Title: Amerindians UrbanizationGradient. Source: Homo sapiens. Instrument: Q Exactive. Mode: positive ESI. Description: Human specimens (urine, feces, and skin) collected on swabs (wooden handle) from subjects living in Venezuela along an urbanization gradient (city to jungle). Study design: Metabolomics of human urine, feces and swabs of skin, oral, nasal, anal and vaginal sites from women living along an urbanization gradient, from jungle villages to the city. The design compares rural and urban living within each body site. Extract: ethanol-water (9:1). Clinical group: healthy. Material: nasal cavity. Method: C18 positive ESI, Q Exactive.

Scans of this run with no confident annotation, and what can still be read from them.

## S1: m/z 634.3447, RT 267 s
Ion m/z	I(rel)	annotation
83.086	11.3	C6H11+
97.101	25.3	C7H13+
107.086	10.1	C8H11+
111.081	10.1	C7H11O+
125.096	42.5
139.075	53.4	C8H11O2+
167.070	34.7	C9H11O3+
189.112	38.8	C9H17O4+
227.128	100.0	C12H19O4+
245.138	14.2	C12H21O5+
397.222	15.2	C21H33O7+
411.201	26.1	C21H31O8+
415.233	30.4	C21H35O8+
429.212	14.5	C21H33O9+
Result: Ion formula probably C30H52NO13+.

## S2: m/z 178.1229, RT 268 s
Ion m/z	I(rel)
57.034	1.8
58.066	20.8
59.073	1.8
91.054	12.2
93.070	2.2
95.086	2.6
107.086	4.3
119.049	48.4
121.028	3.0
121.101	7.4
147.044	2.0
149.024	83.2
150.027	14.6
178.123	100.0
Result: Ion C11H16NO+, likely [M]+ of C11H16NO; structure open.

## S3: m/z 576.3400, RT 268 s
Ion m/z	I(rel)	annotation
83.086	51.4	C6H11+
95.086	38.8	C7H11+
97.101	41.0	C7H13+
111.081	40.7	C7H11O+
123.081	100.0
125.096	66.5
175.097	51.1	C8H15O4+
189.112	51.2	C9H17O4+
213.112	61.7	C11H17O4+
227.128	86.2	C12H19O4+
355.213	51.9	C19H31O6+
399.201	39.3	C20H31O8+
413.218	34.8	C21H33O8+
541.301	40.2	C28H45O10+ (loss of H2O + NH3)
Result: Ion formula probably C28H50NO11+.

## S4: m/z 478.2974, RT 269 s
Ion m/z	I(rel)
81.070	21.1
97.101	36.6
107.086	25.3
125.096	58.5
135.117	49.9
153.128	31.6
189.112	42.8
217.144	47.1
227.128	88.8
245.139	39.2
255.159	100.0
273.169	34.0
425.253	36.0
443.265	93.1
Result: Low-mass fragments fit 153.128 C10H17O+, 135.117 C10H15+, 107.086 C8H11+, 97.101 C7H13+, 81.070 C6H9+. No formula scored well. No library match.

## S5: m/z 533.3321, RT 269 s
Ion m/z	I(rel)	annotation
55.055	29.4	C4H7+
83.086	68.0	C6H11+
97.101	64.2	C7H13+
107.086	22.7	C8H11+
111.081	37.1	C7H11O+
125.096	100.0
129.091	23.5	C7H13O2+
175.097	36.4	C8H15O4+
189.112	55.5	C9H17O4+
217.144	29.4	C11H21O4+
227.128	25.7	C12H19O4+
245.138	30.7	C12H21O5+
373.223	33.5	C19H33O7+
387.239	28.8	C20H35O7+
Result: Ion formula probably C27H49O10+.

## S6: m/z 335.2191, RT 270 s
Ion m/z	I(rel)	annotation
60.045	6.8
69.070	1.9	C5H9+
81.070	2.8	C6H9+
83.086	2.1	C6H11+
93.070	2.1	C7H9+
95.086	3.0	C7H11+
107.086	2.7	C8H11+
125.096	2.5
145.102	2.4	C11H13+
211.094	2.5	C9H16NaO4+
242.248	4.2
316.285	2.1
317.210	3.6	C18H30NaO3+ (loss of H2O)
335.219	100.0	C18H32NaO4+ precursor
Result: Ion C18H32NaO4+, likely [M+Na]+ of C18H32O4; structure open. A better scan would help confirm this.

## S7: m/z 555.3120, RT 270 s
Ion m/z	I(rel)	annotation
81.070	17.1	C6H9+
83.086	14.7	C6H11+
93.070	12.4	C7H9+
95.086	16.0	C7H11+
97.101	19.6	C7H13+
99.044	13.8	C5H7O2+
107.086	22.2	C8H11+
109.101	14.9	C8H13+
125.096	36.5
189.112	16.0	C9H17O4+
227.128	23.5	C12H19O4+
367.211	16.7
395.204	15.4	C19H32NaO7+
555.315	100.0	C27H48NaO10+ precursor
Result: Ion formula probably C27H48NaO10+.

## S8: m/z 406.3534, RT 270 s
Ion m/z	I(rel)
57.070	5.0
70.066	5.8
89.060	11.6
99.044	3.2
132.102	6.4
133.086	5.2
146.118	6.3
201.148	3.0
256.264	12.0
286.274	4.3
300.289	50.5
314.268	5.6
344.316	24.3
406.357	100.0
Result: Tentative formulas, best first: C22H48NO5+ (score 0.78, explains 92%). If C22H48NO5+: fragments: 344.316 C20H42NO3+, 300.289 C18H38NO2+, 286.274 C17H36NO2+, 256.264 C16H34NO+, 201.148 C11H21O3+, 99.044 C5H7O2+, 57.070 C4H9+. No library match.

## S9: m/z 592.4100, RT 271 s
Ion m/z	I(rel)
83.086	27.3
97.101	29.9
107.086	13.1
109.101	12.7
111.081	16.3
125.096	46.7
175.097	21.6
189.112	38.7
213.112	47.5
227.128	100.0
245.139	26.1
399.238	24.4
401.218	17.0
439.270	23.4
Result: Low-mass fragments fit 111.081 C7H11O+, 109.101 C8H13+, 107.086 C8H11+, 97.101 C7H13+, 83.086 C6H11+. No formula scored well. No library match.

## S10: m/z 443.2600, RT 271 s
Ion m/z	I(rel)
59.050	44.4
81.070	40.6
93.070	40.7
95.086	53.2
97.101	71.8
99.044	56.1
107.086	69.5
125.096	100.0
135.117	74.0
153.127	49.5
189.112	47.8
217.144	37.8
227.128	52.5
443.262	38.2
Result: Low-mass fragments fit 135.117 C10H15+, 107.086 C8H11+, 99.044 C5H7O2+, 97.101 C7H13+, 95.086 C7H11+, 93.070 C7H9+, 81.070 C6H9+, 59.050 C3H7O+. No formula scored well. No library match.

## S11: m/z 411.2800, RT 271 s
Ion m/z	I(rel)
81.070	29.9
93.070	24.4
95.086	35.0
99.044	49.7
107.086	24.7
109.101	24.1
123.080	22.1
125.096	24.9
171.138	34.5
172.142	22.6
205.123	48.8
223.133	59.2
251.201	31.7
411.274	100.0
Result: Low-mass fragments fit 171.138 C10H19O2+, 109.101 C8H13+, 107.086 C8H11+, 99.044 C5H7O2+, 95.086 C7H11+, 93.070 C7H9+, 81.070 C6H9+. No formula scored well. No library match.

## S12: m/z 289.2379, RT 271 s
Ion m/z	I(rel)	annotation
69.070	67.1	C5H9+
73.065	32.8	C4H9O+
81.070	55.6	C6H9+
83.086	52.4	C6H11+
95.086	62.0	C7H11+
97.101	53.4	C7H13+
109.101	41.5	C8H13+
111.117	32.6	C8H15+
119.086	32.4	C9H11+
133.101	40.8	C10H13+
147.117	34.6	C11H15+
161.133	31.0
217.196	100.0	C16H25+ (loss of H8O4)
235.206	68.4	C16H27O+ (loss of 3 H2O)
Result: Ion C16H33O4+, likely [M+H]+ of C16H32O4; structure open.
Ranked candidates for C16H32O4 [M+H]+: 0.13 10,16-dihydroxyhexadecanoic acid, O=C(O)CCCCCCCCC(O)CCCCCCO; 0.05 9,16-dihydroxy-palmitic acid, O=C(O)CCCCCCCC(O)CCCCCCCO; 0.03 11,16-dihydroxyhexadecanoic acid, O=C(O)CCCCCCCCCC(O)CCCCCO; 0.79 not listed

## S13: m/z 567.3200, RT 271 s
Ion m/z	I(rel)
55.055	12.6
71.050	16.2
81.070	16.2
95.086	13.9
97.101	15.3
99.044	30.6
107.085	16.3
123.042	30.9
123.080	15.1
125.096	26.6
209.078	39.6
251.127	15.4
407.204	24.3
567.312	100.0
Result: Low-mass fragments fit 107.085 C8H11+, 99.044 C5H7O2+, 97.101 C7H13+, 95.086 C7H11+, 81.070 C6H9+, 71.050 C4H7O+, 55.055 C4H7+. No formula scored well. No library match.

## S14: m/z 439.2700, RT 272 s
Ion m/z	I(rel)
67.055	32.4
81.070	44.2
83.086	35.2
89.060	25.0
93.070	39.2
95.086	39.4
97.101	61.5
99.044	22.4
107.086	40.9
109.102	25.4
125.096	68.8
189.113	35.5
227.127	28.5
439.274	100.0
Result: Tentative formulas, best first: C24H39O7+ (score 0.79, explains 100%). The first would be C24H38O7 as [M+H]+. If C24H39O7+: fragments: 227.127 C12H19O4+, 189.113 C9H17O4+, 109.102 C8H13+, 107.086 C8H11+, 99.044 C5H7O2+, 97.101 C7H13+, 95.086 C7H11+, 93.070 C7H9+, 83.086 C6H11+, 81.070 C6H9+, 67.055 C5H7+. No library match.

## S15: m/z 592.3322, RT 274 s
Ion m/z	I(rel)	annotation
83.086	19.9	C6H11+
97.101	25.2	C7H13+
125.096	38.6
143.070	16.0	C7H11O3+
175.097	15.7	C8H15O4+
189.112	36.3	C9H17O4+
199.097	16.1	C10H15O4+
213.112	35.4	C11H17O4+
227.128	100.0	C12H19O4+
245.138	11.6	C12H21O5+
369.191	13.5	C19H29O7+
387.202	29.2	C19H31O8+
401.217	14.1	C20H33O8+
415.233	13.3	C21H35O8+
Result: Ion formula probably C28H50NO12+.

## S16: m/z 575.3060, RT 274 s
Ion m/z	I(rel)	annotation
83.086	28.2	C6H11+
97.101	34.0	C7H13+
111.081	13.6	C7H11O+
125.096	49.0
143.070	21.1	C7H11O3+
153.091	15.0	C9H13O2+
175.097	20.6	C8H15O4+
189.112	39.0	C9H17O4+
199.097	15.2	C10H15O4+
213.112	37.6	C11H17O4+
227.128	100.0	C12H19O4+
369.191	13.2	C19H29O7+
387.202	24.9	C19H31O8+
401.218	12.1	C20H33O8+
Result: Ion formula probably C28H47O12+.

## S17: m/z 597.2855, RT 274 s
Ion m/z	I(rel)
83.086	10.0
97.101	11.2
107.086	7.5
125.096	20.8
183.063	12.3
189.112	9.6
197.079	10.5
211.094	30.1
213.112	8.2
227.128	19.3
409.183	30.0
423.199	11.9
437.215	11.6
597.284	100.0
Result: Low-mass fragments fit 107.086 C8H11+, 97.101 C7H13+, 83.086 C6H11+. Tentative formulas, best first: C28H46NaO12+ (score 0.10, explains 100%). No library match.

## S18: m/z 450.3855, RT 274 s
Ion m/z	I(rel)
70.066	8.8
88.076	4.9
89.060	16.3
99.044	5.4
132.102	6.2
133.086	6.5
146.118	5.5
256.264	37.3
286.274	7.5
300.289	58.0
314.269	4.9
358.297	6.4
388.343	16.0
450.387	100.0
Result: Low-mass fragments fit 132.102 C6H14NO2+, 99.044 C5H7O2+, 89.060 C4H9O2+, 88.076 C4H10NO+, 70.066 C4H8N+. No formula scored well. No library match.

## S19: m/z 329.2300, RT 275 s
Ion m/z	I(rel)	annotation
57.070	32.1	C4H9+
67.055	20.8	C5H7+
81.070	25.9	C6H9+
93.070	100.0	C7H9+
95.086	28.8	C7H11+
99.044	37.0	C5H7O2+
101.060	23.2	C5H9O2+
109.101	31.6	C8H13+
111.044	20.9	C6H7O2+
111.081	27.6	C7H11O+
125.096	22.5
127.112	35.8	C8H15O+
275.200	24.4	C18H27O2+ (loss of 3 H2O)
293.211	60.5	C18H29O3+ (loss of 2 H2O)
Result: Ion C18H33O5+, likely [M+H]+ of C18H32O5; structure open.

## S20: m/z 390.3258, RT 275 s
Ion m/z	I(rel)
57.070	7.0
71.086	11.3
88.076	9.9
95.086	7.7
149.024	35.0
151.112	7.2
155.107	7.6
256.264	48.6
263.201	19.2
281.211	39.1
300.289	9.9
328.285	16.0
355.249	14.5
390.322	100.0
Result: Low-mass fragments fit 155.107 C9H15O2+, 151.112 C10H15O+, 95.086 C7H11+, 88.076 C4H10NO+, 71.086 C5H11+, 57.070 C4H9+. No formula scored well. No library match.

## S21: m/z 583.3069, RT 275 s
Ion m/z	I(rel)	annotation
83.086	8.6	C6H11+
97.101	11.6	C7H13+
123.042	13.8	C5H8NaO2+
125.096	15.0
183.100	8.2	C8H16NaO3+
189.112	8.3	C9H17O4+
197.079	7.9	C8H14NaO4+
211.095	17.6	C9H16NaO4+
213.112	6.9	C11H17O4+
227.128	13.3	C12H19O4+
388.343	7.0
395.205	19.7	C19H32NaO7+
409.220	11.2	C20H34NaO7+
583.309	100.0	C28H48NaO11+ precursor
Result: Ion formula probably C28H48NaO11+.

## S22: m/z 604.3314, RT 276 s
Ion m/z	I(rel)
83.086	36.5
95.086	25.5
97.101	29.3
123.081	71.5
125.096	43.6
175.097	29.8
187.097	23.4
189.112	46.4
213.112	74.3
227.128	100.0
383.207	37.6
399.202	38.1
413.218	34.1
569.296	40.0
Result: Losses from the precursor: H2O + NH3 to 569.296. Low-mass fragments fit 97.101 C7H13+, 95.086 C7H11+, 83.086 C6H11+. Tentative formulas, best first: C29H50NO12+ (score 0.26, explains 100%). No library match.

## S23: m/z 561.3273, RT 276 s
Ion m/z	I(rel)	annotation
55.055	21.8	C4H7+
83.086	66.7	C6H11+
97.101	64.6	C7H13+
111.081	35.5	C7H11O+
125.096	100.0
175.097	49.2	C8H15O4+
189.112	81.5	C9H17O4+
213.112	43.4	C11H17O4+
227.128	74.8	C12H19O4+
245.138	29.1	C12H21O5+
355.212	28.2	C19H31O6+
373.223	29.9	C19H33O7+
387.238	20.2	C20H35O7+
401.217	20.3	C20H33O8+
Result: Ion formula probably C28H49O11+.

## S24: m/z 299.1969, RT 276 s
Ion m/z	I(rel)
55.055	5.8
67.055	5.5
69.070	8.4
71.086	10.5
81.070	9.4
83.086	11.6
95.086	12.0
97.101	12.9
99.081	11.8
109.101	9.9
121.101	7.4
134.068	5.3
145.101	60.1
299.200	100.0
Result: Tentative formulas, best first: C15H27N2O4+ (score 0.73, explains 100%). The first would be C15H26N2O4 as [M+H]+. If C15H27N2O4+: fragment formulas: 145.101 C11H13+, 109.101 C8H13+, 99.081 C6H11O+, 97.101 C7H13+, 95.086 C7H11+, 83.086 C6H11+, 81.070 C6H9+, 71.086 C5H11+, 69.070 C5H9+, 67.055 C5H7+, 55.055 C4H7+. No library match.

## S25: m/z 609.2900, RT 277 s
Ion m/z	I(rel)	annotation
83.086	13.5	C6H11+
95.086	12.2	C7H11+
97.101	14.3	C7H13+
123.080	9.6
125.096	28.5
189.112	18.8	C9H17O4+
197.079	10.4	C8H14NaO4+
209.079	49.4	C9H14NaO4+
211.094	13.0	C9H16NaO4+
227.128	25.1	C12H19O4+
245.138	10.8	C12H21O5+
421.182	12.2
423.200	15.4
609.286	100.0	C29H46NaO12+ precursor
Result: Ion formula probably C29H46NaO12+. Another ion of the same compound would help confirm this.

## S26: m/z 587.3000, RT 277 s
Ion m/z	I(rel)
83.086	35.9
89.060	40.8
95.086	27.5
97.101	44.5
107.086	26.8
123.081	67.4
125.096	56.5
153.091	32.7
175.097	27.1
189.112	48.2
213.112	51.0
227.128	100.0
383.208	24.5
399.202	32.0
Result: Low-mass fragments fit 107.086 C8H11+, 97.101 C7H13+, 95.086 C7H11+, 89.060 C4H9O2+, 83.086 C6H11+. No formula scored well. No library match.

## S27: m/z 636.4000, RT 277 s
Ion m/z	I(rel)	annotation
81.070	28.2	C6H9+
83.086	23.6	C6H11+
97.101	49.6	C7H13+
107.086	35.1	C8H11+
109.101	22.1	C8H13+
125.096	93.3
133.101	46.8	C10H13+
151.112	34.4	C10H15O+
189.112	86.3	C9H17O4+
227.128	100.0	C12H19O4+
245.138	38.2	C12H21O5+
413.254	19.0	C22H37O7+
415.231	21.3	C21H35O8+
431.264	28.5	C22H39O8+
Result: Ion formula probably C31H58NO12+.

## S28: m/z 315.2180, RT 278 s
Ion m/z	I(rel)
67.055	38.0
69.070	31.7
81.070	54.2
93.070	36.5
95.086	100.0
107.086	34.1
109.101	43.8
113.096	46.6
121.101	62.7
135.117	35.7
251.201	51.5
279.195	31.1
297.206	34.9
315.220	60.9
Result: Low-mass fragments fit 135.117 C10H15+, 113.096 C7H13O+, 109.101 C8H13+, 107.086 C8H11+, 95.086 C7H11+, 93.070 C7H9+, 81.070 C6H9+, 69.070 C5H9+, 67.055 C5H7+. Tentative formulas, best first: C18H27N4O+ (score 0.20, explains 91%). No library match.

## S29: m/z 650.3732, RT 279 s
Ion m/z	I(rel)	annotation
67.055	10.7	C5H7+
97.101	35.0	C7H13+
109.101	18.9	C8H13+
125.096	51.8
171.102	13.8	C9H15O3+
173.118	19.8	C9H17O3+
189.112	56.4	C9H17O4+
227.128	100.0	C12H19O4+
245.138	15.0	C12H21O5+
397.222	14.7	C21H33O7+
399.238	16.1	C21H35O7+
415.233	18.2	C21H35O8+
427.233	20.3	C22H35O8+
445.244	25.8	C22H37O9+
Result: Ion formula probably C31H56NO13+.
